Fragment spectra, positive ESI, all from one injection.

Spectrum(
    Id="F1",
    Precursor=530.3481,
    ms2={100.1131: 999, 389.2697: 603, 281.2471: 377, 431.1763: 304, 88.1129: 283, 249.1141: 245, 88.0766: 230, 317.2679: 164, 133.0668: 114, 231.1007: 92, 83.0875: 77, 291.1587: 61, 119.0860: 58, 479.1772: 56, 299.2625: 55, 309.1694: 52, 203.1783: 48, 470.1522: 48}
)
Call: Small ions: 119.0860 C9H11+, 88.1129 C5H14N+, 88.0766 C4H10NO+. No formula scored well. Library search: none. Retention 76 s.

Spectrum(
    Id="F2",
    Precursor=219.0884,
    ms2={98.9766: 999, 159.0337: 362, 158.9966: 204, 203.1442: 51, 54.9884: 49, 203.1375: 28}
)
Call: Reads as metal adduct ion. Retention 78 s.

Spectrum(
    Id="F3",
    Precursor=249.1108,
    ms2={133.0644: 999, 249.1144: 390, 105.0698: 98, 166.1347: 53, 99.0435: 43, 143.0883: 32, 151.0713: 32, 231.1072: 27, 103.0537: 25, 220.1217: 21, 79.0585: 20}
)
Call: Small ions: 105.0698 C8H9+. Tentative formulas, best first: C14H17O4+ (score 0.32, explains 42%). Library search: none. Retention 78 s.

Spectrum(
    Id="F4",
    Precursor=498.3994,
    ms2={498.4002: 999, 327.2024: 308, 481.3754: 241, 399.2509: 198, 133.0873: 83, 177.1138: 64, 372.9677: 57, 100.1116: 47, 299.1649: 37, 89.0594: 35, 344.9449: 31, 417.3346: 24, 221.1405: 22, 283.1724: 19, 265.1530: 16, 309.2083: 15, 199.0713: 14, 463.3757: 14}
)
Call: Likely formula C25H52O8 ([M+NH4]+, ion C25H56NO8+). Retention 78 s.
Possible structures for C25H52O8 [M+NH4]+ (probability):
- 0.13 CCCCCCCCCC(C)OCCOCCOCCOCCOCCOCCOCCO (in silico)
- 0.12 CCCCCCCCCCCOCCOCCOCCOCCOCCOCCOCCO
- 0.75 something else
Peak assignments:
- 89.0594 C4H9O2+
- 327.2024 C14H31O8+
- 481.3754 C25H53O8+ (NH3 lost)
- 498.4002 precursor

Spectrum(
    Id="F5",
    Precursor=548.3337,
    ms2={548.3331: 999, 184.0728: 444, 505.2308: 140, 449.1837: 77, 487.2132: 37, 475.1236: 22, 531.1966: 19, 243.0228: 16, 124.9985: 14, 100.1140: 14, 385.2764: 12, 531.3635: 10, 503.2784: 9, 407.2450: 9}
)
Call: Best ion formula, uncertain: C27H51NO8P+. Retention 79 s.
Peak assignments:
- 184.0728 C5H15NO4P+
- 548.3331 precursor

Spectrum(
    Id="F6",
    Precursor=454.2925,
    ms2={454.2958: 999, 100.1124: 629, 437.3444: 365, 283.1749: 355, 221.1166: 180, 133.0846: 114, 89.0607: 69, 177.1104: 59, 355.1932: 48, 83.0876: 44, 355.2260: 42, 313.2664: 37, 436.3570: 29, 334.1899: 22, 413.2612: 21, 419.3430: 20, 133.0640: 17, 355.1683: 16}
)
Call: A weak lead: LPE 16:0, C21H44NO7P, [M+H]+. This scan alone may not settle the call. Retention 83 s.
Peak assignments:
- 89.0607 C4H9O2+
- 100.1124 C6H14N+
- 221.1166 C13H17O3+
- 355.2260 C16H36O6P+ (C5H9NO lost)
- 454.2958 precursor

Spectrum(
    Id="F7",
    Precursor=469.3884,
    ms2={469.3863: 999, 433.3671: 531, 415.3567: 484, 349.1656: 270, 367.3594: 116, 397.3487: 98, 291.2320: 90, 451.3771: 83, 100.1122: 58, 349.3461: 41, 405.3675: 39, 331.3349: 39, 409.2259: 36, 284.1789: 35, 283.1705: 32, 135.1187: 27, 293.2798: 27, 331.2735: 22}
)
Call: Best ion formula, uncertain: C28H53O5+. This scan alone may not settle the call. Retention 84 s.
Peak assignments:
- 331.3349 C24H43+
- 349.3461 C24H45O+
- 397.3487 C28H45O+ (H8O4 lost)
- 415.3567 C28H47O2+ (3 H2O lost)
- 433.3671 C28H49O3+ (2 H2O lost)
- 451.3771 C28H51O4+ (H2O lost)
- 469.3863 precursor

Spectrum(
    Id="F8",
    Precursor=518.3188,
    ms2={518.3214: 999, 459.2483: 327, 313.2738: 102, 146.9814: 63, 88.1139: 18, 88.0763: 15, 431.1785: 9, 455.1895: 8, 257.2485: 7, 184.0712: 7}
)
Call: A weak lead: LPC 16:0, C24H50NO7P, [M+Na]+. Retention 84 s.
Peak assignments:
- 88.0763 C4H10NO+
- 146.9814 C2H5NaO4P+
- 313.2738 C19H37O3+
- 459.2483 C21H41NaO7P+ (C3H9N lost)
- 518.3214 precursor

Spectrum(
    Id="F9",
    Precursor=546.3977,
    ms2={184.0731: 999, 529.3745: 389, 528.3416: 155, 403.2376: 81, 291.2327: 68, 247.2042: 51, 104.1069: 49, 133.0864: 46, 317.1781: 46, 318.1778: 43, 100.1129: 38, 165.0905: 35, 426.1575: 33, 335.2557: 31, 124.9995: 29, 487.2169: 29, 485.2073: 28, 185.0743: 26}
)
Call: No formula scored well. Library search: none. Retention 84 s.

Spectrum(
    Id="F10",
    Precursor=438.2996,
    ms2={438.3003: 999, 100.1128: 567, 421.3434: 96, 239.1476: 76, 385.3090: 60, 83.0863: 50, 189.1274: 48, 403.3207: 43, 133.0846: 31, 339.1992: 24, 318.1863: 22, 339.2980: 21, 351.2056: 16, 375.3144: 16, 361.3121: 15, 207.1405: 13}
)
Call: Small ions: 100.1128 C6H14N+, 83.0863 C6H11+. No formula scored well. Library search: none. Retention 91 s.

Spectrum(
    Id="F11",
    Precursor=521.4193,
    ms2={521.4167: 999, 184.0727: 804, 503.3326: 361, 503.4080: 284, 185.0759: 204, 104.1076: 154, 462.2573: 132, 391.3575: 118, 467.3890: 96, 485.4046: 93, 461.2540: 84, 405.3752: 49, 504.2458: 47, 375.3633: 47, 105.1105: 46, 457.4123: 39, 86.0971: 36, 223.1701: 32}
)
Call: Losses from the precursor: H2O to 503.4080, 3 H2O to 467.3890. Small ions: 104.1076 C5H14NO+. Commonly read as 104.1076 (choline), though other structures fit. No formula scored well. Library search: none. Retention 91 s.

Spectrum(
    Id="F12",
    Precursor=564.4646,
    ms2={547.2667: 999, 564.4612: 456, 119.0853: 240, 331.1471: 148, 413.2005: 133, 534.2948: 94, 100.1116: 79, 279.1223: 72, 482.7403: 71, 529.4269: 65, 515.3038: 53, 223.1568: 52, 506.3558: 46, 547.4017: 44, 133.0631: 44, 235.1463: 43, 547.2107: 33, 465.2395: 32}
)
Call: Small ions: 119.0853 C9H11+, 100.1116 C6H14N+. No formula scored well. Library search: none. Retention 92 s.

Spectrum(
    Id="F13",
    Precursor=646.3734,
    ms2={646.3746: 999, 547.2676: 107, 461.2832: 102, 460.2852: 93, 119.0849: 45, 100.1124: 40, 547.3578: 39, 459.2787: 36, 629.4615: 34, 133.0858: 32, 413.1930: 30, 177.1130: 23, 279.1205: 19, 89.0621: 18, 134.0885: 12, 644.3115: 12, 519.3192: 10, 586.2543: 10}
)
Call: Small ions: 119.0849 C9H11+, 100.1124 C6H14N+. No formula scored well. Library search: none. Retention 92 s.

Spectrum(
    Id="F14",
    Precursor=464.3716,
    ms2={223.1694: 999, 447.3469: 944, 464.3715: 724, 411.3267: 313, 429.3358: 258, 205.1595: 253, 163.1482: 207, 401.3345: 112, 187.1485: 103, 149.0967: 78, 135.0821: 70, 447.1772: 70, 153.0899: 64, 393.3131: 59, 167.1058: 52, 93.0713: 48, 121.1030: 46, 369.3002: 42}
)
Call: Likely formula C28H46O4 ([M+NH4]+, ion C28H50NO4+). Retention 93 s.
Peak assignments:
- 149.0967 C10H13O+
- 163.1482 C12H19+
- 167.1058 C10H15O2+
- 187.1485 C14H19+
- 205.1595 C14H21O+
- 223.1694 C14H23O2+
- 369.3002 C22H41O4+ (C6H9N lost)
- 411.3267 C28H43O2+ (2 H2O + NH3 lost)
- 429.3358 C28H45O3+ (H2O + NH3 lost)
- 447.3469 C28H47O4+ (NH3 lost)
- 464.3715 precursor

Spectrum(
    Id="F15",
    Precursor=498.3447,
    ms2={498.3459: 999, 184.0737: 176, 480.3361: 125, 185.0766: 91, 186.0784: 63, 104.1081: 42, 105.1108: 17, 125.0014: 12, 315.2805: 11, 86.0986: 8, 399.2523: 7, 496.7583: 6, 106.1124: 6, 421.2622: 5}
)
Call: Best ion formula, uncertain: C24H51NO7P+. The selected precursor is its M+2 isotope peak. Retention 94 s.

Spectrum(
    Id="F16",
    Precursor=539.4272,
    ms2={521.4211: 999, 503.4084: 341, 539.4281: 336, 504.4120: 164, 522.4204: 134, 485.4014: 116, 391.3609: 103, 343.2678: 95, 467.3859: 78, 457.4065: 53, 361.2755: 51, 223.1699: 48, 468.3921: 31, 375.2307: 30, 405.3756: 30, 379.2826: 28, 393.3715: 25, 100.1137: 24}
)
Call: Likely formula C32H58O6 ([M+H]+, ion C32H59O6+). Retention 94 s.
Possible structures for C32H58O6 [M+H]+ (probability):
- 0.11 13,20-dioxodotriacontanedioic acid, O=C(O)CCCCCCCCCCCC(=O)CCCCCCC(=O)CCCCCCCCCCCC(=O)O
- 0.89 something else
Peak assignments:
- 223.1699 C14H23O2+
- 457.4065 C31H53O2+ (CH6O4 lost)
- 467.3859 C32H51O2+ (H8O4 lost)
- 485.4014 C32H53O3+ (3 H2O lost)
- 503.4084 C32H55O4+ (2 H2O lost)
- 521.4211 C32H57O5+ (H2O lost)
- 539.4281 precursor

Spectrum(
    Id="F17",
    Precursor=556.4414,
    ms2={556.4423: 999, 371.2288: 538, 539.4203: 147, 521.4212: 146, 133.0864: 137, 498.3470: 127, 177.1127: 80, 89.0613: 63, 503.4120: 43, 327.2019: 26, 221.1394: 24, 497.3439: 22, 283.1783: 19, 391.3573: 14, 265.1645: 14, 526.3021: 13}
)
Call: [M+NH4]+ of C28H58O9; a weak lead is Octaethylene glycol monododecyl ether, CCCCCCCCCCCCOCCOCCOCCOCCOCCOCCOCCOCCO or something close to it. Likely class: Organooxygen compounds. Retention 95 s.
Possible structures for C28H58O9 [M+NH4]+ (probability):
- 0.60 Octaethylene glycol monododecyl ether, CCCCCCCCCCCCOCCOCCOCCOCCOCCOCCOCCOCCO
- 0.03 CCCCCCCCCCC(C)OCCOCCOCCOCCOCCOCCOCCOCCO (in silico)
- 0.37 something else
Peak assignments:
- 133.0864 C6H13O3+
- 177.1127 C8H17O4+
- 221.1394 C10H21O5+
- 327.2019 C14H31O8+
- 371.2288 C16H35O9+
- 556.4423 precursor

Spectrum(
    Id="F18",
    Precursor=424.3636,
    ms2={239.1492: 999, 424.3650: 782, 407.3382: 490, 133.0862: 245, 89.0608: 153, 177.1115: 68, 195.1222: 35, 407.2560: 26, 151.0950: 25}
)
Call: Likely Laureth-5, CCCCCCCCCCCCOCCOCCOCCOCCOCCO or a close isomer (C22H46O6, [M+NH4]+). Retention 101 s.
Possible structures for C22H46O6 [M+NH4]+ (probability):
- 0.78 Laureth-5, CCCCCCCCCCCCOCCOCCOCCOCCOCCO
- 0.04 CCCCCCCCCCC(C)OCCOCCOCCOCCOCCO
- 0.18 something else
Peak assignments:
- 239.1492 C10H23O6+
- 407.3382 C22H47O6+ (NH3 lost)
- 424.3650 precursor

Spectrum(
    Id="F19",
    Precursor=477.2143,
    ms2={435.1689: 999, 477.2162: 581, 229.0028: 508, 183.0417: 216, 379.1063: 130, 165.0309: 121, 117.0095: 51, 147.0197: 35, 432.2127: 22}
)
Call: Best ion formula, uncertain: C22H39O7P2+. Retention 101 s.
Peak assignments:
- 165.0309 C5H10O4P+
- 229.0028 C5H11O6P2+
- 379.1063 C15H25O7P2+ (C7H14 lost)
- 435.1689 C19H33O7P2+ (C3H6 lost)
- 477.2162 precursor

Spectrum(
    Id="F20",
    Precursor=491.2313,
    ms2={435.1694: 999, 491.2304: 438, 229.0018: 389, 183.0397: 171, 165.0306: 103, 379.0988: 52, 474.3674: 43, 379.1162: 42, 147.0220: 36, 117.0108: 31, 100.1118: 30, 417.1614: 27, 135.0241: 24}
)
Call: Best ion formula, uncertain: C23H41O7P2+. Retention 102 s.
Peak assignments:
- 165.0306 C5H10O4P+
- 229.0018 C5H11O6P2+
- 435.1694 C19H33O7P2+ (C4H8 lost)
- 491.2304 precursor

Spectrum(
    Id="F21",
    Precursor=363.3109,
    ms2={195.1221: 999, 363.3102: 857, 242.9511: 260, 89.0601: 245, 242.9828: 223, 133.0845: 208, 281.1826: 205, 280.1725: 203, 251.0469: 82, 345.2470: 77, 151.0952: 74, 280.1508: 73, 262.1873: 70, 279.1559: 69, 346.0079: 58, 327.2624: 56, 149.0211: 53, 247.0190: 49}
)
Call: [M+H]+ of C20H42O5; a weak lead is 3,6,9,12-Tetraoxatetracosan-1-ol, CCCCCCCCCCCCOCCOCCOCCOCCO or something close to it. Retention 104 s.
Possible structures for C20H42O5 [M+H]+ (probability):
- 0.44 3,6,9,12-Tetraoxatetracosan-1-ol, CCCCCCCCCCCCOCCOCCOCCOCCO
- 0.04 2-[2-[2-(2-dodecan-5-yloxyethoxy)ethoxy]ethoxy]ethanol, CCCCCCCC(CCCC)OCCOCCOCCOCCO
- 0.04 2-[2-[2-[2-(3-methylundecoxy)ethoxy]ethoxy]ethoxy]ethanol, CCCCCCCCC(C)CCOCCOCCOCCOCCO
- 0.03 2-[2-[2-[2-(2-methylundecoxy)ethoxy]ethoxy]ethoxy]ethanol, CCCCCCCCCC(C)COCCOCCOCCOCCO
- 0.03 2-[2-[2-(2-dodecan-2-yloxyethoxy)ethoxy]ethoxy]ethanol, CCCCCCCCCCC(C)OCCOCCOCCOCCO
- 0.42 something else
Peak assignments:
- 195.1221 C8H19O5+
- 363.3102 precursor

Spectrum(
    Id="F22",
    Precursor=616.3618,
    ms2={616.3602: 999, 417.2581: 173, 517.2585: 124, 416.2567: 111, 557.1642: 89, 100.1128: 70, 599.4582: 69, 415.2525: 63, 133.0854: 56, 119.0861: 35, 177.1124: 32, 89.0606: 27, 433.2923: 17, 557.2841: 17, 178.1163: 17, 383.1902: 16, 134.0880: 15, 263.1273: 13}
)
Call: Small ions: 119.0861 C9H11+, 100.1128 C6H14N+, 89.0606 C4H9O2+. Commonly read as 89.0606 (polyethylene glycol unit), though other structures fit. No formula scored well. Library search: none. Retention 107 s.

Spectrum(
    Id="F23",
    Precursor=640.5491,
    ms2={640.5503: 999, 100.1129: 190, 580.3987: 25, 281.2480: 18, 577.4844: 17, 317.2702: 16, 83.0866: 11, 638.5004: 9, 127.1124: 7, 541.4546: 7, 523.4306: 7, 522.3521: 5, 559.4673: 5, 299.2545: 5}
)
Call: Tentative formulas, best first: C38H74NO6+ (score 0.65, explains 55%). Under C38H74NO6+: fragments: 577.4844 C36H65O5+, 317.2702 C18H37O4+, 281.2480 C18H33O2+. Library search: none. Retention 108 s.

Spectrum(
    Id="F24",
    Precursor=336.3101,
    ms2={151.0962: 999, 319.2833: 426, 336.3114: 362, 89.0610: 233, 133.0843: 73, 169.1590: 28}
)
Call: Likely Triethylene Glycol Monododecyl Ether, CCCCCCCCCCCCOCCOCCOCCO or a close isomer (C18H38O4, [M+NH4]+). Likely class: Organooxygen compounds. Retention 109 s.
Possible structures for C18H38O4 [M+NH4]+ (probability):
- 0.80 Triethylene Glycol Monododecyl Ether, CCCCCCCCCCCCOCCOCCOCCO
- 0.03 2-[2-[2-(10-methylundecoxy)ethoxy]ethoxy]ethanol, CC(C)CCCCCCCCCOCCOCCOCCO
- 0.17 something else
Peak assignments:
- 151.0962 C6H15O4+
- 319.2833 C18H39O4+ (NH3 lost)
- 336.3114 precursor

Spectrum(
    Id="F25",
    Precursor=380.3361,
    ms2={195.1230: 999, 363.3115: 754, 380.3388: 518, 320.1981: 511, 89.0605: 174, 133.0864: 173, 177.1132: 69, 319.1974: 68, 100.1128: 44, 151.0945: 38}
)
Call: Likely 3,6,9,12-Tetraoxatetracosan-1-ol, CCCCCCCCCCCCOCCOCCOCCOCCO or a close isomer (C20H42O5, [M+NH4]+). Likely class: Organooxygen compounds. Retention 109 s.
Possible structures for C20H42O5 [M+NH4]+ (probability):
- 0.76 3,6,9,12-Tetraoxatetracosan-1-ol, CCCCCCCCCCCCOCCOCCOCCOCCO
- 0.04 2-[2-[2-[2-(3-methylundecoxy)ethoxy]ethoxy]ethoxy]ethanol, CCCCCCCCC(C)CCOCCOCCOCCOCCO
- 0.20 something else
Peak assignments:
- 195.1230 C8H19O5+
- 363.3115 C20H43O5+ (NH3 lost)
- 380.3388 precursor

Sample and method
Source: Homo sapiens
Sample: clinical group: healthy control; material: plasma; method: reversed-phase LC-MS, positive mode, QTOF; treatment: peak exercise
Study: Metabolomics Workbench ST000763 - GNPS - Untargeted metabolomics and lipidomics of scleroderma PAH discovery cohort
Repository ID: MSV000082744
